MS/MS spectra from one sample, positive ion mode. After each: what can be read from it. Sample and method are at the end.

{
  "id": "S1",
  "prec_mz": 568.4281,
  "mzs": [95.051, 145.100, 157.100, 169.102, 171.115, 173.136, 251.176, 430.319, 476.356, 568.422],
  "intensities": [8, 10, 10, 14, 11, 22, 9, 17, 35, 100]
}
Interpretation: Low-mass fragments fit 145.100 C11H13+. It comes off at 8.4 min.

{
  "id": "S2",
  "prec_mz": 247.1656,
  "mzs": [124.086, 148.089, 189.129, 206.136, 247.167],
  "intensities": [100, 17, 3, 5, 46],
  "ion": ["C6H10N3+", "", "", "", "C12H19N6+ (precursor)"]
}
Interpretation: Ion formula probably C12H19N6+. This scan alone may not settle the call. It comes off at 8.5 min.

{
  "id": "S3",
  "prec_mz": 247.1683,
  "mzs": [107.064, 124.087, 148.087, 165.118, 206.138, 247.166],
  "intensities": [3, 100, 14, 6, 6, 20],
  "ion": ["", "", "C10H12O+•", "", "", "C16H23O2+ (precursor)"]
}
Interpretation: Ion formula probably C16H23O2+. It comes off at 8.5 min.

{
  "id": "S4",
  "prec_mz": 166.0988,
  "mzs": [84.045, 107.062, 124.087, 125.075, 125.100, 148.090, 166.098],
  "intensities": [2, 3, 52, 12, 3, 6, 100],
  "ion": ["", "", "C6H10N3+ (C2H2O lost)", "", "", "", "C8H12N3O+ (precursor)"]
}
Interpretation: Likely formula C8H11N3O ([M+H]+, ion C8H12N3O+). It comes off at 8.9 min.
Candidates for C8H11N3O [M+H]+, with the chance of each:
CC(=O)Nc1ccc(C)c(N)n1 (in silico) 5%
CC(=O)Nc1nc(N)ccc1C (in silico) 5%
none of these 90%

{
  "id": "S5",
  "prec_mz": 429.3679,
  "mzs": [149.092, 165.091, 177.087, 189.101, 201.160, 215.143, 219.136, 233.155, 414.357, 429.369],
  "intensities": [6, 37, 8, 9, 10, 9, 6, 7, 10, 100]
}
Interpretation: Tentative formulas, best first: C24H49N2O4+, score 0.89. The first would be C24H48N2O4 as [M+H]+. Assuming C24H49N2O4+: fragments: 215.143 C15H19O+, 201.160 C10H21N2O2+, 177.087 C6H13N2O4+, 165.091 C10H13O2+, 149.092 C5H13N2O3+. It comes off at 9.1 min.

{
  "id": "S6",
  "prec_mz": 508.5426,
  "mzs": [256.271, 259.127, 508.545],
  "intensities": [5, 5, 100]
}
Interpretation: Ion formula probably C34H70NO+. This scan alone may not settle the call. It comes off at 9.4 min.

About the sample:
Source: Rosmarinus officinalis
Acquired on: Maxis II qTOF
Setting: plant zone 9
Material: leaf
Method: Maxis II qTOF
Data set: Rosmarinus officinalis - Rosemary plant - 3D molecular cartography
